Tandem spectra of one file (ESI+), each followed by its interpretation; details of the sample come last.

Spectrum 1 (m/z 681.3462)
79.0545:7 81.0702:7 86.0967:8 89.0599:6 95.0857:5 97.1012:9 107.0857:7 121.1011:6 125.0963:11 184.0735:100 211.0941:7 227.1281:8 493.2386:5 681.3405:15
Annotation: Small ions: 107.0857 C8H11+, 97.1012 C7H13+, 95.0857 C7H11+, 89.0599 C4H9O2+, 86.0967 C5H12N+, 81.0702 C6H9+, 79.0545 C6H7+. RT = 5.4 min

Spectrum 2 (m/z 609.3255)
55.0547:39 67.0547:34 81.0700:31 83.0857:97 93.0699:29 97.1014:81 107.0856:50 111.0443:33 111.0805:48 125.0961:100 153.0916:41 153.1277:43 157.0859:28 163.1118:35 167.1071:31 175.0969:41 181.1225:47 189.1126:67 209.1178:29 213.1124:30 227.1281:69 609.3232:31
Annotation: Formula candidates: C32H49O11+ 0.54. Top candidate: [M+H]+ of C32H48O11. If C32H49O11+: assigned ions: 227.1281 C12H19O4+, 213.1124 C11H17O4+, 209.1178 C12H17O3+, 189.1126 C9H17O4+, 181.1225 C11H17O2+, 175.0969 C8H15O4+, 167.1071 C10H15O2+, 163.1118 C11H15O+, 157.0859 C8H13O3+, 153.1277 C10H17O+, 153.0916 C9H13O2+, 111.0805 C7H11O+, 111.0443 C6H7O2+, 107.0856 C8H11+, 97.1014 C7H13+, 93.0699 C7H9+, 83.0857 C6H11+, 81.0700 C6H9+, 67.0547 C5H7+, 55.0547 C4H7+. RT = 5.4 min

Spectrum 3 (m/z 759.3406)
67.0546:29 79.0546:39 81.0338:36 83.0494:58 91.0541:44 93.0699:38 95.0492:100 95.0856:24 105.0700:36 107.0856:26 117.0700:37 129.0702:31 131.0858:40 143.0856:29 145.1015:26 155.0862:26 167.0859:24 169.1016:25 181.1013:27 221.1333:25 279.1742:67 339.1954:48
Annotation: Small ions: 169.1016 C13H13+, 155.0862 C12H11+, 145.1015 C11H13+, 143.0856 C11H11+, 131.0858 C10H11+, 129.0702 C10H9+, 117.0700 C9H9+, 107.0856 C8H11+, 105.0700 C8H9+, 95.0856 C7H11+, 95.0492 C6H7O+, 93.0699 C7H9+, 91.0541 C7H7+, 83.0494 C5H7O+, 81.0338 C5H5O+, 79.0546 C6H7+, 67.0546 C5H7+. Formula candidates: C36H55O17+ 0.20. RT = 5.4 min

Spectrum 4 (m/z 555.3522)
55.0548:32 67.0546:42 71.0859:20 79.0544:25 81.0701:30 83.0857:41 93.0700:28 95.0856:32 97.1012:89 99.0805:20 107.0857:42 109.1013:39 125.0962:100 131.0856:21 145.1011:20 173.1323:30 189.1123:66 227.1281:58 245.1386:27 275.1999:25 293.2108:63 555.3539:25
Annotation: Ion formula probably C30H51O9+. Estimated probability 0.78. RT = 5.4 min.
Assigned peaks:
55.0548 = C4H7+
67.0546 = C5H7+
71.0859 = C5H11+
79.0544 = C6H7+
81.0701 = C6H9+
83.0857 = C6H11+
93.0700 = C7H9+
95.0856 = C7H11+
97.1012 = C7H13+
99.0805 = C6H11O+
107.0857 = C8H11+
109.1013 = C8H13+
131.0856 = C10H11+
145.1011 = C11H13+
173.1323 = C13H17+
189.1123 = C9H17O4+
227.1281 = C12H19O4+
245.1386 = C12H21O5+
275.1999 = C18H27O2+
293.2108 = C18H29O3+
555.3539 = C30H51O9+ (precursor)

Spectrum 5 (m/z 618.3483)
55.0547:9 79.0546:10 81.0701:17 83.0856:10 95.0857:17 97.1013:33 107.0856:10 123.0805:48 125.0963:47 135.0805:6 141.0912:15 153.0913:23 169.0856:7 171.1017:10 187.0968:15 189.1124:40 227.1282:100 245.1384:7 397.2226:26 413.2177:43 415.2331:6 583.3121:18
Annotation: Ion formula probably C30H52NO12+. This ion alone may not settle the call. Estimated probability 0.70. RT = 5.5 min.
Assigned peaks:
55.0547 = C4H7+
79.0546 = C6H7+
81.0701 = C6H9+
83.0856 = C6H11+
95.0857 = C7H11+
97.1013 = C7H13+
107.0856 = C8H11+
123.0805 = C8H11O+
135.0805 = C9H11O+
141.0912 = C8H13O2+
153.0913 = C9H13O2+
169.0856 = C9H13O3+
171.1017 = C9H15O3+
187.0968 = C9H15O4+
189.1124 = C9H17O4+
227.1282 = C12H19O4+
245.1384 = C12H21O5+
397.2226 = C21H33O7+
413.2177 = C21H33O8+
415.2331 = C21H35O8+
583.3121 = C30H47O11+ loss of H2O + NH3

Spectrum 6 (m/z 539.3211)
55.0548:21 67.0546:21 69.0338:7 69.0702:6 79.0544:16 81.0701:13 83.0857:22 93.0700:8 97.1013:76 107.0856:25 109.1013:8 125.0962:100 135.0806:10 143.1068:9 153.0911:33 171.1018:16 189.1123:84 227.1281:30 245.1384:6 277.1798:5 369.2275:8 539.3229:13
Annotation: Ion formula probably C29H47O9+. This ion alone may not settle the call. Estimated probability 0.76. RT = 5.5 min.
Assigned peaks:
55.0548 = C4H7+
67.0546 = C5H7+
69.0338 = C4H5O+
69.0702 = C5H9+
79.0544 = C6H7+
81.0701 = C6H9+
83.0857 = C6H11+
93.0700 = C7H9+
97.1013 = C7H13+
107.0856 = C8H11+
109.1013 = C8H13+
135.0806 = C9H11O+
143.1068 = C8H15O2+
153.0911 = C9H13O2+
171.1018 = C9H15O3+
189.1123 = C9H17O4+
227.1281 = C12H19O4+
245.1384 = C12H21O5+
277.1798 = C17H25O3+
369.2275 = C20H33O6+ loss of C9H14O3
539.3229 = C29H47O9+ (precursor)

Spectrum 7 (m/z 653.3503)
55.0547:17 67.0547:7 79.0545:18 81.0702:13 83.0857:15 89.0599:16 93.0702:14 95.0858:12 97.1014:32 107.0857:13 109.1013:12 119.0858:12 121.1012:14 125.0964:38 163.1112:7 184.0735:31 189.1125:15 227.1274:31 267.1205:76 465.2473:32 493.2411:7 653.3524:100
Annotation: Small ions: 119.0858 C9H11+, 109.1013 C8H13+, 107.0857 C8H11+, 97.1014 C7H13+, 95.0858 C7H11+, 93.0702 C7H9+, 89.0599 C4H9O2+, 83.0857 C6H11+, 81.0702 C6H9+, 79.0545 C6H7+, 67.0547 C5H7+, 55.0547 C4H7+. Formula candidates: C32H54NaO12+ 0.20. RT = 5.5 min

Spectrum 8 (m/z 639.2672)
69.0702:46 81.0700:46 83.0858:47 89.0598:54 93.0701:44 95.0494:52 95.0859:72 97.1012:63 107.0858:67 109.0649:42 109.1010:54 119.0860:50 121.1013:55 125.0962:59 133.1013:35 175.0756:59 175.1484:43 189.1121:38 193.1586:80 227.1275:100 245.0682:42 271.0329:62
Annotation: Small ions: 133.1013 C10H13+, 119.0860 C9H11+, 109.1010 C8H13+, 109.0649 C7H9O+, 107.0858 C8H11+, 97.1012 C7H13+, 95.0859 C7H11+, 95.0494 C6H7O+, 93.0701 C7H9+, 89.0598 C4H9O2+, 83.0858 C6H11+, 81.0700 C6H9+, 69.0702 C5H9+. RT = 5.5 min

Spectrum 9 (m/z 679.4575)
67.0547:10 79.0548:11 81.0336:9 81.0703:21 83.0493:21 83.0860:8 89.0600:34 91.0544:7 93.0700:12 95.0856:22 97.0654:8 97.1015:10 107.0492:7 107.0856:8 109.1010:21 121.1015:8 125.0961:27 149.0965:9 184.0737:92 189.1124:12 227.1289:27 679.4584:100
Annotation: Small ions: 149.0965 C10H13O+, 109.1010 C8H13+, 107.0856 C8H11+, 107.0492 C7H7O+, 97.1015 C7H13+, 97.0654 C6H9O+, 95.0856 C7H11+, 93.0700 C7H9+, 91.0544 C7H7+, 89.0600 C4H9O2+, 83.0860 C6H11+, 83.0493 C5H7O+, 81.0703 C6H9+, 81.0336 C5H5O+, 79.0548 C6H7+, 67.0547 C5H7+. Formula candidates: C42H63O7+ 0.47. RT = 5.5 min

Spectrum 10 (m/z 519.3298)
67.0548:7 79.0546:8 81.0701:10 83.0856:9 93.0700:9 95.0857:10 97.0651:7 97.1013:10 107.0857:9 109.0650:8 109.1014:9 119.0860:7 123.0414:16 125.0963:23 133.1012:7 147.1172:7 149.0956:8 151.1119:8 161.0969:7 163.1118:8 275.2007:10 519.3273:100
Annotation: Small ions: 151.1119 C10H15O+, 147.1172 C11H15+, 133.1012 C10H13+, 119.0860 C9H11+, 109.1014 C8H13+, 109.0650 C7H9O+, 107.0857 C8H11+, 97.1013 C7H13+, 97.0651 C6H9O+, 95.0857 C7H11+, 93.0700 C7H9+, 83.0856 C6H11+, 81.0701 C6H9+, 79.0546 C6H7+, 67.0548 C5H7+. RT = 5.5 min

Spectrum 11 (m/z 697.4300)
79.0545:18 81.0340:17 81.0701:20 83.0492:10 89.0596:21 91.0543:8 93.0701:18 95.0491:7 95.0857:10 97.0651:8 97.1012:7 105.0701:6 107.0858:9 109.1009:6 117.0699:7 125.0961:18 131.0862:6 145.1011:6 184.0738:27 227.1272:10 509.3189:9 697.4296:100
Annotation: Formula candidates: C41H61O9+ 0.62. Top candidate: [M+H]+ of C41H60O9. If C41H61O9+: fragment formulas: 227.1272 C12H19O4+, 145.1011 C11H13+, 131.0862 C10H11+, 117.0699 C9H9+, 109.1009 C8H13+, 107.0858 C8H11+, 105.0701 C8H9+, 97.1012 C7H13+, 97.0651 C6H9O+, 95.0857 C7H11+, 95.0491 C6H7O+, 93.0701 C7H9+, 91.0543 C7H7+, 83.0492 C5H7O+, 81.0701 C6H9+, 81.0340 C5H5O+, 79.0545 C6H7+. RT = 5.5 min

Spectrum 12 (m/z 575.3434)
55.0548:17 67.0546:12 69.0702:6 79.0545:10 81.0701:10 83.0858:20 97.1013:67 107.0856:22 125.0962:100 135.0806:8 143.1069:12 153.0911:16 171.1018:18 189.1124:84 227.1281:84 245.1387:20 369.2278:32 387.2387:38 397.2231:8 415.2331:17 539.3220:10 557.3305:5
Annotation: Ion formula probably C29H51O11+. RT = 5.5 min.
Assigned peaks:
55.0548 = C4H7+
67.0546 = C5H7+
69.0702 = C5H9+
79.0545 = C6H7+
81.0701 = C6H9+
83.0858 = C6H11+
97.1013 = C7H13+
107.0856 = C8H11+
135.0806 = C9H11O+
143.1069 = C8H15O2+
153.0911 = C9H13O2+
171.1018 = C9H15O3+
189.1124 = C9H17O4+
227.1281 = C12H19O4+
245.1387 = C12H21O5+
369.2278 = C20H33O6+
387.2387 = C20H35O7+ loss of C9H16O4
397.2231 = C21H33O7+ loss of C8H18O4
415.2331 = C21H35O8+ loss of C8H16O3
539.3220 = C29H47O9+ loss of 2 H2O
557.3305 = C29H49O10+ loss of H2O

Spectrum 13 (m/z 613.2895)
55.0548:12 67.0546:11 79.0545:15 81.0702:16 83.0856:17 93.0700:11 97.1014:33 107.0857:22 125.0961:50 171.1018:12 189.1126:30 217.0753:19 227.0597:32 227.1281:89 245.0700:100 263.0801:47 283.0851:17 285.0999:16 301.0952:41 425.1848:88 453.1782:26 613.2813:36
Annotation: Small ions: 171.1018 C9H15O3+, 107.0857 C8H11+, 97.1014 C7H13+, 93.0700 C7H9+, 83.0856 C6H11+, 81.0702 C6H9+, 79.0545 C6H7+, 67.0546 C5H7+, 55.0548 C4H7+. RT = 5.5 min

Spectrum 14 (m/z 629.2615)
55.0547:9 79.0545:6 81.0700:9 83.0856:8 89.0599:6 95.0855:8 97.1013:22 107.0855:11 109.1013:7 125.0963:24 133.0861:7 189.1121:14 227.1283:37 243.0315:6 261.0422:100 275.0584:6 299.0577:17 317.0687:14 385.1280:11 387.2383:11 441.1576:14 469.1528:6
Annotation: Small ions: 133.0861 C6H13O3+, 109.1013 C8H13+, 107.0855 C8H11+, 97.1013 C7H13+, 95.0855 C7H11+, 89.0599 C4H9O2+, 83.0856 C6H11+, 81.0700 C6H9+, 79.0545 C6H7+, 55.0547 C4H7+. RT = 5.5 min

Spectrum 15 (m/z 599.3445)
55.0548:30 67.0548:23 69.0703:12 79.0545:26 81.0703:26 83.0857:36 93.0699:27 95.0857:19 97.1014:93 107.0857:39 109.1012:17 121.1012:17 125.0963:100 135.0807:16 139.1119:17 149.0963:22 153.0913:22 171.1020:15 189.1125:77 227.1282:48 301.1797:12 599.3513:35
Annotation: Ion formula probably C31H51O11+. Estimated probability 0.61. RT = 5.5 min.
Assigned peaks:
55.0548 = C4H7+
67.0548 = C5H7+
69.0703 = C5H9+
79.0545 = C6H7+
81.0703 = C6H9+
83.0857 = C6H11+
93.0699 = C7H9+
95.0857 = C7H11+
97.1014 = C7H13+
107.0857 = C8H11+
109.1012 = C8H13+
135.0807 = C9H11O+
139.1119 = C9H15O+
149.0963 = C10H13O+
153.0913 = C9H13O2+
171.1020 = C9H15O3+
189.1125 = C9H17O4+
227.1282 = C12H19O4+
301.1797 = C19H25O3+

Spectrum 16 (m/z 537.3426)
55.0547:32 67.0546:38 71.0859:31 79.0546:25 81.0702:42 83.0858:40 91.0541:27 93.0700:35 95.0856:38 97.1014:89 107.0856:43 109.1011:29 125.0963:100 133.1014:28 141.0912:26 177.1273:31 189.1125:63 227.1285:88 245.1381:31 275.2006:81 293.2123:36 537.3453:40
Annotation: Ion formula probably C30H49O8+. This ion alone may not settle the call. Estimated probability 0.66. RT = 5.5 min.
Assigned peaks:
55.0547 = C4H7+
67.0546 = C5H7+
71.0859 = C5H11+
79.0546 = C6H7+
81.0702 = C6H9+
83.0858 = C6H11+
91.0541 = C7H7+
93.0700 = C7H9+
95.0856 = C7H11+
97.1014 = C7H13+
107.0856 = C8H11+
109.1011 = C8H13+
133.1014 = C10H13+
141.0912 = C8H13O2+
177.1273 = C12H17O+
189.1125 = C9H17O4+
227.1285 = C12H19O4+
245.1381 = C12H21O5+
275.2006 = C18H27O2+
293.2123 = C18H29O3+
537.3453 = C30H49O8+ (precursor)

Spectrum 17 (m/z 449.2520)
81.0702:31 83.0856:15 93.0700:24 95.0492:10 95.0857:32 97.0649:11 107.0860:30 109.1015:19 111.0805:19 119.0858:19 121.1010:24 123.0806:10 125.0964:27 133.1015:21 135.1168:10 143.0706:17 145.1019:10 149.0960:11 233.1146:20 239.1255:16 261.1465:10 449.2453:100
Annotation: Small ions: 145.1019 C11H13+, 143.0706 C7H11O3+, 135.1168 C10H15+, 133.1015 C10H13+, 123.0806 C8H11O+, 119.0858 C9H11+, 111.0805 C7H11O+, 109.1015 C8H13+, 107.0860 C8H11+, 97.0649 C6H9O+, 95.0857 C7H11+, 95.0492 C6H7O+, 93.0700 C7H9+, 83.0856 C6H11+, 81.0702 C6H9+. Formula candidates: C23H38NaO7+ 0.09. RT = 5.5 min

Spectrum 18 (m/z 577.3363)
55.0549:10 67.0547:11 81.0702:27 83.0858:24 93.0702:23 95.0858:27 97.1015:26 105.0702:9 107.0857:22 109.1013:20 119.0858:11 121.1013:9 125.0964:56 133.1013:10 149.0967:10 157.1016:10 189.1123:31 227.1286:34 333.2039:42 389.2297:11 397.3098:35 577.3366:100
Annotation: Ion formula probably C32H49O9+. This ion alone may not settle the call. Estimated probability 0.58. RT = 5.5 min.
Assigned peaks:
55.0549 = C4H7+
67.0547 = C5H7+
81.0702 = C6H9+
83.0858 = C6H11+
93.0702 = C7H9+
95.0858 = C7H11+
97.1015 = C7H13+
105.0702 = C8H9+
107.0857 = C8H11+
109.1013 = C8H13+
119.0858 = C9H11+
133.1013 = C10H13+
149.0967 = C10H13O+
157.1016 = C12H13+
189.1123 = C9H17O4+
227.1286 = C12H19O4+
397.3098 = C27H41O2+ loss of C5H8O7
577.3366 = C32H49O9+ (precursor)

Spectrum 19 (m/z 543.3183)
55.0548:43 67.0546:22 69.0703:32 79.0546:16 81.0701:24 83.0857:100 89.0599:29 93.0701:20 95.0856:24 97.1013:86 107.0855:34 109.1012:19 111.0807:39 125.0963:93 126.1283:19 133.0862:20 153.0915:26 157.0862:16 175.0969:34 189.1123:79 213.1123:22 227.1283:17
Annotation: Ion formula probably C28H47O10+. This scan alone may not settle the call. Estimated probability 0.65. RT = 5.5 min.
Assigned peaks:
55.0548 = C4H7+
67.0546 = C5H7+
69.0703 = C5H9+
79.0546 = C6H7+
81.0701 = C6H9+
83.0857 = C6H11+
89.0599 = C4H9O2+
93.0701 = C7H9+
95.0856 = C7H11+
97.1013 = C7H13+
107.0855 = C8H11+
109.1012 = C8H13+
111.0807 = C7H11O+
133.0862 = C6H13O3+
153.0915 = C9H13O2+
157.0862 = C8H13O3+
175.0969 = C8H15O4+
189.1123 = C9H17O4+
213.1123 = C11H17O4+
227.1283 = C12H19O4+

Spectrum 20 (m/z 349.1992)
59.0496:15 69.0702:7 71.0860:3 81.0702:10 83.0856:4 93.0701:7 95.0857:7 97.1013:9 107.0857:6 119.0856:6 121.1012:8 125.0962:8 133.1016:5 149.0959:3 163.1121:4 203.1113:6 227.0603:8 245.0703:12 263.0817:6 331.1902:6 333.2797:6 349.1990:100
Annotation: Ion formula probably C18H30NaO5+. This ion alone may not settle the call. Estimated probability 0.80. RT = 5.5 min.
Assigned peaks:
59.0496 = C3H7O+
69.0702 = C5H9+
71.0860 = C5H11+
81.0702 = C6H9+
83.0856 = C6H11+
93.0701 = C7H9+
95.0857 = C7H11+
97.1013 = C7H13+
107.0857 = C8H11+
119.0856 = C9H11+
133.1016 = C10H13+
149.0959 = C10H13O+
163.1121 = C11H15O+ loss of C7H15NaO4
349.1990 = C18H30NaO5+ (precursor)

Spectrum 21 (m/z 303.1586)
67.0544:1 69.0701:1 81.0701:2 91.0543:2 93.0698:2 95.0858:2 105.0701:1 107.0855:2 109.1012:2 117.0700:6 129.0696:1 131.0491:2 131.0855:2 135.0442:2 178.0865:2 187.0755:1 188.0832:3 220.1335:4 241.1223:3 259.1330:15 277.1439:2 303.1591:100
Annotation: Ion formula probably C18H23O4+. This ion alone may not settle the call. Estimated probability 0.57. RT = 5.5 min.
Assigned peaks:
67.0544 = C5H7+
69.0701 = C5H9+
81.0701 = C6H9+
91.0543 = C7H7+
93.0698 = C7H9+
95.0858 = C7H11+
105.0701 = C8H9+ loss of C10H14O4
107.0855 = C8H11+ loss of C10H12O4
109.1012 = C8H13+ loss of C10H10O4
117.0700 = C9H9+ loss of C9H14O4
129.0696 = C10H9+ loss of C8H14O4
131.0491 = C9H7O+ loss of C9H16O3
131.0855 = C10H11+ loss of C8H12O4
135.0442 = C8H7O2+ loss of C10H16O2
187.0755 = C12H11O2+ loss of C6H12O2
188.0832 = C12H12O2+•
241.1223 = C16H17O2+ loss of C2H6O2
259.1330 = C16H19O3+ loss of C2H4O
277.1439 = C16H21O4+ loss of C2H2
303.1591 = C18H23O4+ (precursor)

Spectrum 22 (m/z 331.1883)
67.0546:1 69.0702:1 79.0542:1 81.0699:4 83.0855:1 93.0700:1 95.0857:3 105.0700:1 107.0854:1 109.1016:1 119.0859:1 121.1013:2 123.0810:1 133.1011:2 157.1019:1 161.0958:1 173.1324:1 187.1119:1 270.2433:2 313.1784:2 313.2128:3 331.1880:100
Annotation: Ion formula probably C18H28NaO4+. Estimated probability 0.68. RT = 5.6 min.
Assigned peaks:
67.0546 = C5H7+
69.0702 = C5H9+
79.0542 = C6H7+
81.0699 = C6H9+
83.0855 = C6H11+
93.0700 = C7H9+
95.0857 = C7H11+
105.0700 = C8H9+
107.0854 = C8H11+
109.1016 = C8H13+
119.0859 = C9H11+
123.0810 = C8H11O+
133.1011 = C10H13+ loss of C8H15NaO4
157.1019 = C12H13+ loss of C6H15NaO4
161.0958 = C11H13O+ loss of C7H15NaO3
173.1324 = C13H17+ loss of C5H11NaO4
187.1119 = C13H15O+ loss of C5H13NaO3
313.1784 = C18H26NaO3+ loss of H2O
331.1880 = C18H28NaO4+ (precursor)
Ranked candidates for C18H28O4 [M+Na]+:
5-O-Methylembelin, CCCCCCCCCCCC1=C(O)C(=O)C=C(OC)C1=O (11%)
none of these (89%)

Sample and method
Organism: Homo sapiens
Mass spectrometer: Q Exactive
Study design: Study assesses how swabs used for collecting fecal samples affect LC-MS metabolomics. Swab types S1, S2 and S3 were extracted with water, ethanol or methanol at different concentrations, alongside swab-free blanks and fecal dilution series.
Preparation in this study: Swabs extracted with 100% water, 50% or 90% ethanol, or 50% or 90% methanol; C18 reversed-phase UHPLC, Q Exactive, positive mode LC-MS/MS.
This injection: material: feces; method: C18 RP-UHPLC Q Exactive positive; swab type: S3; extract: 90% ethanol
Title: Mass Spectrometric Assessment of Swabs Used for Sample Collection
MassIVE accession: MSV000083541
